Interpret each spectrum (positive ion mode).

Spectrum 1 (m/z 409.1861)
Very strong [> 60 %] | 105.0702 [C8H9+], 119.0859 [C9H11+], 133.1013 [C10H13+], 145.1015 [C11H13+], 157.1010 [C12H13+], 211.1120 [C15H15O+], 215.1065 [C14H15O2+], 229.1227 [C15H17O2+], 271.1335 [C17H19O3+], 299.1287 [C18H19O4+], 317.1387 [C18H21O5+ loss of C3H8O3], 331.1540 [C19H23O5+ loss of C2H6O3], 377.1588, 409.1833 [C21H29O8+ precursor]
Interpretation: Best ion formula, uncertain: C21H29O8+. RT 8.4 min.

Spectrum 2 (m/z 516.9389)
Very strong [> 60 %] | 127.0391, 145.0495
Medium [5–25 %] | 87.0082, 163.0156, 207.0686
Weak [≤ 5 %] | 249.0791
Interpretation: Small ions: 127.0391 C6H7O3+, 87.0082 C3H3O3+. RT 8.4 min.

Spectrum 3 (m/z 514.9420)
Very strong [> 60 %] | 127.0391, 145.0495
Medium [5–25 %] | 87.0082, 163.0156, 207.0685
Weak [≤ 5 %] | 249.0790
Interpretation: Small ions: 127.0391 C6H7O3+, 87.0082 C3H3O3+. RT 8.4 min.

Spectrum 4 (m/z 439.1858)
Very strong [> 60 %] | 323.1391 [C19H19N2O3+], 365.1501 [C21H21N2O4+ loss of C3H6O2]
Strong [25–60 %] | 361.1567 [C22H21N2O3+ loss of C2H6O3], 397.1759 [C22H25N2O5+ loss of C2H2O], 439.1888 [C24H27N2O6+ precursor]
Medium [5–25 %] | 107.0861 [C8H11+], 119.0859 [C9H11+], 173.0964 [C12H13O+], 305.1295 [C19H17N2O2+], 311.1347, 337.1539 [C17H23NO6+•], 347.1437, 407.1627 [C23H23N2O5+ loss of CH4O], 421.1750
Interpretation: Ion C24H27N2O6+, likely [M+H]+ of C24H26N2O6; structure open. RT 8.5 min.

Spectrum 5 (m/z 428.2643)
Very strong [> 60 %] | 165.0910 [C10H13O2+]
Strong [25–60 %] | 83.0497 [C5H7O+], 95.0496 [C6H7O+], 197.1172 [C11H17O3+]
Medium [5–25 %] | 95.0860 [C7H11+], 107.0859 [C8H11+], 109.0651 [C7H9O+], 123.0806 [C8H11O+], 125.0598 [C7H9O2+], 137.0961 [C9H13O+], 139.1117 [C9H15O+], 140.1070 [C8H14NO+], 157.0861 [C8H13O3+], 214.1438 [C11H20NO3+]
Interpretation: Ion C22H38NO7+, likely [M+H]+ of C22H37NO7; structure open. RT 8.5 min.

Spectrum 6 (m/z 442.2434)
Very strong [> 60 %] | 393.1918 [C21H29O7+ loss of CH7NO]
Strong [25–60 %] | 109.0654 [C7H9O+], 131.0857 [C10H11+], 255.1380, 269.1541, 315.1230, 315.1600 [C19H23O4+], 329.1755 [C20H25O4+], 333.1338, 343.1552 [C20H23O5+ loss of C2H13NO3], 347.1866 [C20H27O5+ loss of C2H9NO3], 375.1833, 393.1527, 407.2151
Interpretation: Ion C22H36NO8+, likely [M+NH4]+ of C22H32O8; structure open. RT 8.5 min.

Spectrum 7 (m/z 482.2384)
Very strong [> 60 %] | 81.0707 [C6H9+], 93.0704 [C7H9+], 105.0706 [C8H9+], 107.0862 [C8H11+], 109.0654 [C7H9O+], 119.0858 [C9H11+], 327.1592, 355.1537, 369.1669, 415.1716, 422.1698, 433.1902, 447.1918, 450.1644
Interpretation: Ion C24H36NO9+, likely [M+NH4]+ of C24H32O9; structure open. This scan alone may not settle the call. RT 8.6 min.

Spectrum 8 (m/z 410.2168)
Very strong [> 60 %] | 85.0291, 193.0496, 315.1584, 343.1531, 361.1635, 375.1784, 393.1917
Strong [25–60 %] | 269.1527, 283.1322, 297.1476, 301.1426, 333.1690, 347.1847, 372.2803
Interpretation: The ion is C21H32NO7+. This scan alone may not settle the call. RT 8.6 min.

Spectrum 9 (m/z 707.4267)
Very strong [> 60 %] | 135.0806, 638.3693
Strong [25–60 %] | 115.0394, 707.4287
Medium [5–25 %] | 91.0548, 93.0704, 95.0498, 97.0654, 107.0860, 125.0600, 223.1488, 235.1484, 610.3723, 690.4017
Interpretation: Ranked ion formulas (unconfirmed): C41H59N2O8+, score 0.60. If right, neutral C41H58N2O8, [M+H]+. If C41H59N2O8+: fragment formulas: 690.4017 C41H56NO8+, 638.3693 C37H52NO8+, 235.1484 C18H19+, 223.1488 C17H19+, 135.0806 C9H11O+, 125.0600 C7H9O2+, 115.0394 C5H7O3+, 107.0860 C8H11+, 97.0654 C6H9O+, 95.0498 C6H7O+, 93.0704 C7H9+, 91.0548 C7H7+. RT 8.6 min.

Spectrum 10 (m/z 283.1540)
Very strong [> 60 %] | 173.0963 [C12H13O+], 201.0911 [C13H13O2+ loss of C2H10O3]
Strong [25–60 %] | 131.0857 [C10H11+], 155.0856 [C12H11+], 159.0806, 219.1016 [C13H15O3+ loss of C2H8O2]
Medium [5–25 %] | 117.0702 [C9H9+], 129.0701 [C10H9+], 145.1013 [C11H13+], 149.0962 [C10H13O+], 177.0911 [C11H13O2+], 183.0807 [C13H11O+], 191.1068 [C12H15O2+ loss of C3H8O3], 233.1172 [C14H17O3+ loss of CH6O2]
Interpretation: Ion C15H23O5+, likely [M+H]+ of C15H22O5; structure open. RT 8.6 min.

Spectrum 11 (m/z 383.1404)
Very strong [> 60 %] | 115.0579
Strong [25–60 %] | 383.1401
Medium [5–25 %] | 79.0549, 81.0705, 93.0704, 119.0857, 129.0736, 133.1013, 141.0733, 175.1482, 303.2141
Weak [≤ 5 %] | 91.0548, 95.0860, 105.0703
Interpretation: Small ions: 133.1013 C10H13+, 119.0857 C9H11+, 93.0704 C7H9+, 81.0705 C6H9+, 79.0549 C6H7+. RT 8.7 min.

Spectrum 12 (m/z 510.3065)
Very strong [> 60 %] | 474.2849 [C27H40NO6+ loss of 2 H2O], 492.2947
Strong [25–60 %] | 93.0705 [C7H9+], 105.0703 [C8H9+], 107.0860 [C8H11+], 119.0858 [C9H11+], 121.0651 [C8H9O+], 133.1013 [C10H13+], 135.0806 [C9H11O+], 153.0910 [C9H13O2+], 159.1170 [C12H15+], 182.1540 [C11H20NO+], 456.2746 [C27H38NO5+ loss of 3 H2O], 510.2998
Interpretation: Ion C27H44NO8+, likely [M+H]+ of C27H43NO8; structure open. RT 8.7 min.

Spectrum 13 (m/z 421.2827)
Very strong [> 60 %] | 262.2530 [C18H32N+]
Strong [25–60 %] | 94.0657 [C6H8N+]
Medium [5–25 %] | 81.0706 [C6H9+], 91.0547 [C7H7+], 93.0705 [C7H9+], 95.0861 [C7H11+], 105.0704 [C8H9+], 107.0859 [C8H11+], 109.0653 [C7H9O+], 119.0860 [C9H11+], 121.1016 [C9H13+], 133.1014 [C10H13+], 145.1012 [C11H13+], 157.1013 [C12H13+]
Interpretation: Best ion formula, uncertain: C20H42N2O5P+. This scan alone may not settle the call. RT 8.7 min.

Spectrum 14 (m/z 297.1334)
Very strong [> 60 %] | 173.0598, 205.0860 [C12H13O3+ loss of C3H8O3], 237.1119
Strong [25–60 %] | 188.0832 [C12H12O2+•], 189.0910 [C12H13O2+], 221.1172 [C13H17O3+ loss of C2H4O3], 265.1067
Medium [5–25 %] | 145.0648 [C10H9O+], 159.0805 [C11H11O+], 161.0961 [C11H13O+], 177.0550 [C10H9O3+], 177.0911 [C11H13O2+], 205.1216, 209.0804
Interpretation: Ion C15H21O6+, likely [M+H]+ of C15H20O6; structure open. RT 8.7 min.

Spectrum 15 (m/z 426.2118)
Very strong [> 60 %] | 299.1283 [C18H19O4+], 317.1386 [C18H21O5+], 331.1543 [C19H23O5+ loss of C2H9NO3], 359.1479, 377.1591, 391.2171
Strong [25–60 %] | 211.1127 [C15H15O+], 243.1381 [C16H19O2+], 257.1171, 271.1332, 303.1595 [C18H23O4+], 349.1645 [C19H25O6+ loss of C2H7NO2], 359.1858, 409.1819
Interpretation: Ion C21H32NO8+, likely [M+NH4]+ of C21H28O8; structure open. RT 8.7 min.

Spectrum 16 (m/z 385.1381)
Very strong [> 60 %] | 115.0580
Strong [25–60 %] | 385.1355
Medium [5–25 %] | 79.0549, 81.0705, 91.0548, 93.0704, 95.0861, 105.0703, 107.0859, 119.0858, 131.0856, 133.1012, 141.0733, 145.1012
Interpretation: Small ions: 145.1012 C11H13+, 133.1012 C10H13+, 131.0856 C10H11+, 119.0858 C9H11+, 107.0859 C8H11+, 105.0703 C8H9+, 95.0861 C7H11+, 93.0704 C7H9+, 91.0548 C7H7+, 81.0705 C6H9+, 79.0549 C6H7+. RT 8.7 min.

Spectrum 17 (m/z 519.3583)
Very strong [> 60 %] | 475.3685 [C32H47N2O+ loss of CO2]
Strong [25–60 %] | 519.3583 [C33H47N2O3+ precursor]
Medium [5–25 %] | 214.1590 [C15H20N+], 229.1825 [C16H23N+•], 256.2060 [C18H26N+], 324.2687 [C23H34N+]
Interpretation: Ion C33H47N2O3+, likely [M+H]+ of C33H46N2O3; structure open. RT 8.8 min.

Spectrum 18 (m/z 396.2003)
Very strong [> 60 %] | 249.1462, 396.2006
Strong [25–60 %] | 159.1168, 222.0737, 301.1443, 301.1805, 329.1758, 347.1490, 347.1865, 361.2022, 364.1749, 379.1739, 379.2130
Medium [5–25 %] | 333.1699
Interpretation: Mass differences fit NH3 to 379.1739, CH4O to 364.1749. Small ions: 159.1168 C12H15+. RT 8.9 min.

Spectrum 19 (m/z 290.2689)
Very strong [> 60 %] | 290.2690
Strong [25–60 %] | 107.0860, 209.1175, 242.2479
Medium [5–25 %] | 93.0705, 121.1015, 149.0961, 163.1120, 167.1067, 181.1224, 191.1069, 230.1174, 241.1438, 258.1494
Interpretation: Best ion formula, uncertain: C16H36NO3+. RT 8.9 min.

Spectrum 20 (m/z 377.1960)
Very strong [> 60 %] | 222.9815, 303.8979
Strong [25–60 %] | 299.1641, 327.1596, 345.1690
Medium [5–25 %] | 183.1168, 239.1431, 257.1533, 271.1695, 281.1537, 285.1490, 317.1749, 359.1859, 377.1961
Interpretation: Ion C21H29O6+, likely [M+H]+ of C21H28O6; structure open. RT 8.9 min.

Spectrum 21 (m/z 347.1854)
Very strong [> 60 %] | 329.2361
Strong [25–60 %] | 105.0704 [C8H9+], 119.0858 [C9H11+], 145.1013 [C11H13+], 147.0805 [C10H11O+], 269.1539 [C18H21O2+ loss of C2H6O3], 287.1646 [C18H23O3+ loss of C2H4O2], 315.1596 [C19H23O4+ loss of CH4O], 329.1753 [C20H25O4+ loss of H2O], 329.7368, 347.1849 [C20H27O5+ precursor]
Medium [5–25 %] | 93.0704 [C7H9+], 133.1017 [C10H13+], 255.1377
Interpretation: The ion is C20H27O5+. RT 9.0 min.

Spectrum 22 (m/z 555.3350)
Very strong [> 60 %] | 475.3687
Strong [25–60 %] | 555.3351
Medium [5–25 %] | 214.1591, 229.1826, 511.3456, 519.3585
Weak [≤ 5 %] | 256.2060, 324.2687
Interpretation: Mass differences fit HCl to 519.3585, HPO3 to 475.3687. Ranked ion formulas (unconfirmed): C33H48ClN2O3+, score 0.09. RT 9.0 min.

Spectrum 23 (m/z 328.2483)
Very strong [> 60 %] | 158.1177 [C8H16NO2+]
Strong [25–60 %] | 140.1071 [C8H14NO+], 176.1283 [C8H18NO3+], 328.2490 [C18H34NO4+ precursor]
Medium [5–25 %] | 81.0706 [C6H9+], 95.0861 [C7H11+], 149.0600 [C9H9O2+], 155.1068 [C9H15O2+], 196.1696 [C12H22NO+], 219.1020, 247.0967, 275.1642, 279.1231, 310.2381 [C18H32NO3+ loss of H2O]
Interpretation: [M+H]+ of C18H33NO4; probably CC(C)CC1NC(=O)CCCCCCCC(C)OC(=O)CC1O or a near isomer. RT 9.0 min.

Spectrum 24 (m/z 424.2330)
Very strong [> 60 %] | 193.0498 [C10H9O4+], 265.2722
Medium [5–25 %] | 93.0706 [C7H9+], 115.0757 [C6H11O2+], 143.0706 [C7H11O3+], 283.1334, 297.1491 [C19H21O3+], 315.1597 [C19H23O4+], 325.1440 [C20H21O4+ loss of C2H13NO3], 329.1756 [C20H25O4+ loss of C2H9NO3], 357.1705 [C21H25O5+ loss of CH9NO2], 375.1812 [C21H27O6+ loss of CH7NO], 389.1965 [C22H29O6+ loss of H2O + NH3], 407.2118
Interpretation: Ion C22H34NO7+, likely [M+NH4]+ of C22H30O7; structure open. RT 9.0 min.

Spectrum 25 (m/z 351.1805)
Very strong [> 60 %] | 107.0859 [C8H11+], 119.0859 [C9H11+], 133.1012 [C10H13+], 157.1011 [C12H13+], 171.1169 [C13H15+], 213.1274 [C15H17O+], 231.1380 [C15H19O2+], 241.1225 [C16H17O2+], 259.1328 [C16H19O3+ loss of C3H8O3], 273.1494 [C17H21O3+ loss of C2H6O3], 273.1851 [C18H25O2+ loss of CH2O4], 291.1602 [C17H23O4+ loss of C2H4O2], 301.1438 [C18H21O4+ loss of CH6O2], 319.1547 [C18H23O5+ loss of CH4O]
Interpretation: Ion C19H27O6+, likely [M+H]+ of C19H26O6; structure open. This scan alone may not settle the call. RT 9.0 min.

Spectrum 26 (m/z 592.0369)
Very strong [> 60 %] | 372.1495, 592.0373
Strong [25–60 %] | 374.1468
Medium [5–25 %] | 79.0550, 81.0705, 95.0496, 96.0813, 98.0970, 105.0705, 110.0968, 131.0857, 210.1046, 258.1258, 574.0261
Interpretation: Small ions: 131.0857 C10H11+, 110.0968 C7H12N+, 105.0705 C8H9+, 98.0970 C6H12N+, 96.0813 C6H10N+, 95.0496 C6H7O+, 81.0705 C6H9+, 79.0550 C6H7+. RT 9.0 min.

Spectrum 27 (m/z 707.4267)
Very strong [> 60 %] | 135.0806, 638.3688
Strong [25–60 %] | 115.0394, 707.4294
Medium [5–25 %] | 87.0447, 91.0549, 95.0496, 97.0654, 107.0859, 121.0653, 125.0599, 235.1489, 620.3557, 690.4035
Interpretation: Ranked ion formulas (unconfirmed): C41H59N2O8+, score 0.57. If right, neutral C41H58N2O8, [M+H]+. If C41H59N2O8+: peaks explained: 690.4035 C41H56NO8+, 638.3688 C37H52NO8+, 235.1489 C18H19+, 135.0806 C9H11O+, 125.0599 C7H9O2+, 121.0653 C8H9O+, 115.0394 C5H7O3+, 107.0859 C8H11+, 97.0654 C6H9O+, 95.0496 C6H7O+, 91.0549 C7H7+, 87.0447 C4H7O2+. RT 9.0 min.

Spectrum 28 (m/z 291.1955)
Very strong [> 60 %] | 231.1382 [C15H19O2+ loss of C3H8O], 259.1330, 273.1854 [C18H25O2+ loss of H2O]
Strong [25–60 %] | 145.1014 [C11H13+], 171.1168 [C13H15+], 205.1224 [C13H17O2+ loss of C5H10O], 217.1226 [C14H17O2+ loss of C4H10O], 228.1314, 231.1738, 291.1956 [C18H27O3+ precursor]
Medium [5–25 %] | 107.0860 [C8H11+], 159.1169 [C12H15+], 175.1120 [C12H15O+], 199.1120
Interpretation: Ion C18H27O3+, likely [M+H]+ of C18H26O3; structure open. RT 9.1 min.
Candidates for C18H26O3 [M+H]+, with the chance of each: Ecklonialactone A, CCC1OC(=O)CCCCC=CCC=CC2C1CC1OC12: 0.31; 12-[(Z)-hept-4-enoyl]-1-oxacyclododeca-7,10-dien-2-one, CCC=CCCC(=O)C1C=CCC=CCCCCC(=O)O1: 0.05; other: 0.64

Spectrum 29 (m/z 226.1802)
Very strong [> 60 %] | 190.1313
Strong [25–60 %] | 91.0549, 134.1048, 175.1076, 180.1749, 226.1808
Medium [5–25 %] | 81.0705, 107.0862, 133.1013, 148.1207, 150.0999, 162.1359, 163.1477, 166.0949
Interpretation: Ion C13H24NO2+, likely [M+H]+ of C13H23NO2; structure open. RT 9.1 min.

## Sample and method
Source given for the study: environmental samples
Mass spectrometer: Q Exactive
Preparation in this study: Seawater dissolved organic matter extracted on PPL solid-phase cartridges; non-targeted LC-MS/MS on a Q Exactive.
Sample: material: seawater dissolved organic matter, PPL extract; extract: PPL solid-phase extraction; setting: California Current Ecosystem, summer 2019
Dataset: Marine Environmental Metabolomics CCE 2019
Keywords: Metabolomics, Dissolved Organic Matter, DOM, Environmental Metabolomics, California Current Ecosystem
